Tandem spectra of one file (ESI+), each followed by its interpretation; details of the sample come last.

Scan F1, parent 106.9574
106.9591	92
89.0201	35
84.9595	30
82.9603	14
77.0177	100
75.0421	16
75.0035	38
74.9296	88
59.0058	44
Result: Losses from the precursor: CH4O to 74.9296. Retention time: 541 s.

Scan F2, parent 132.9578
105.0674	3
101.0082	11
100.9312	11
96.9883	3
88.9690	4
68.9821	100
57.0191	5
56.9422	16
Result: Reads as inorganic or metal-containing ion. Confidence 0.80. Retention time: 546 s.

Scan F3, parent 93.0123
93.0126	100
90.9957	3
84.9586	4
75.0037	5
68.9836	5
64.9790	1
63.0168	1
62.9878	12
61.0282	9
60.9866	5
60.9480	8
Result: Losses from the precursor: CH4O to 60.9866. Retention time: 551 s.

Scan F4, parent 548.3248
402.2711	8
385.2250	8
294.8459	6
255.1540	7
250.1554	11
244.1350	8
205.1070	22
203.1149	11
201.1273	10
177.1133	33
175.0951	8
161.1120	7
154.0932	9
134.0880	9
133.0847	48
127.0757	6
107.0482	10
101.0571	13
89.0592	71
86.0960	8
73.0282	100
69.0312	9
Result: C23H50NO13+; most likely C23H46O13 as [M+NH4]+. No structure assigned. Class: Carboxylic acids and derivatives. This scan alone may not settle the call. Confidence 0.82. Retention time: 564 s.
Peaks:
- 73.0282 C3H5O2+
- 89.0592 C4H9O2+
- 107.0482 C7H7O+
- 127.0757 C7H11O2+
- 133.0847 C6H13O3+
- 175.0951 C8H15O4+
- 177.1133 C8H17O4+
- 201.1273 C14H17O+
- 205.1070 C9H17O5+
- 244.1350 C15H18NO2+
- 385.2250 C20H33O7+ (loss of C3H17NO6)
Chance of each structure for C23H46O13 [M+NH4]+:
- 16% O=COCCOCCOCCOCCOCCOCCOCCOCCOCCOCCOCCO (in silico)
- 84% other

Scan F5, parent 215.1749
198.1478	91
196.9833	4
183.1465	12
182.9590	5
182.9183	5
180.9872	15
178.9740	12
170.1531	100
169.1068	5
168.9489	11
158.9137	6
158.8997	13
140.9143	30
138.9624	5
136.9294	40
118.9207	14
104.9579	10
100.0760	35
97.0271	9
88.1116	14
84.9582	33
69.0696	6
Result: C11H23N2O2+; most likely C11H22N2O2 as [M+H]+. No structure assigned. Class: Fatty Acyls. This scan alone may not settle the call. Confidence 0.92. Retention time: 571 s.
Peaks:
- 69.0696 C5H9+ (loss of C6H14N2O2)
- 88.1116 C5H14N+ (loss of C6H9NO2)
- 97.0271 C5H5O2+ (loss of C6H18N2)
- 100.0760 C5H10NO+ (loss of C6H13NO)
- 170.1531 C10H20NO+ (loss of CH3NO)
- 183.1465 C10H19N2O+ (loss of CH4O)
- 198.1478 C11H20NO2+ (loss of NH3)
Chance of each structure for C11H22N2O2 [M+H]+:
- 34% N'-pentylhexanediamide, CCCCCNC(=O)CCCCC(N)=O
- 6% CCC(C)CNC(=O)CCCCC(N)=O (in silico)
- 3% N'-(3-methylbutyl)hexanediamide, CC(C)CCNC(=O)CCCCC(N)=O
- 57% other

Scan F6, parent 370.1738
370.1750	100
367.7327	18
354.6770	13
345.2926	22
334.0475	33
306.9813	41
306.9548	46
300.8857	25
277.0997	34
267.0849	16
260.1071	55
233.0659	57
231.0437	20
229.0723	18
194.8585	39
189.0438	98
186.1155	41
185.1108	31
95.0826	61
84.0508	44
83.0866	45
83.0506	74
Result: Unknown. Retention time: 593 s.

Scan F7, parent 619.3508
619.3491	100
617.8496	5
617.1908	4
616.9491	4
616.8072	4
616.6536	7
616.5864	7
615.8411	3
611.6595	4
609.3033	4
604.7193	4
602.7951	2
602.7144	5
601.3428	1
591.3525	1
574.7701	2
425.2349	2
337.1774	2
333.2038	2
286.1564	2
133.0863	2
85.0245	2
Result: Ion formula probably C27H55O15+. This scan alone may not settle the call. Retention time: 596 s.

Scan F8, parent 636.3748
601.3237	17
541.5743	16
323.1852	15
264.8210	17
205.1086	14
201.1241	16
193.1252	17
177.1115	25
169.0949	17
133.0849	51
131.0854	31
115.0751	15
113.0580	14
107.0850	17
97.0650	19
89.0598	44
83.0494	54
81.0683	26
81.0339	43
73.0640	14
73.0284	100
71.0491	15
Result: No annotation. Retention time: 597 s.

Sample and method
Species: Mus musculus
Instrument: 6545 Q-TOF LC/MS
Run details: extract: chloroform-methanol-water (1:3:1); health: ARDS model; latitude and longitude as deposited: 40.00 N, 83.02 W; treatment: LPS-induced ARDS, no EV; material: bronchoalveolar lavage fluid
Dataset: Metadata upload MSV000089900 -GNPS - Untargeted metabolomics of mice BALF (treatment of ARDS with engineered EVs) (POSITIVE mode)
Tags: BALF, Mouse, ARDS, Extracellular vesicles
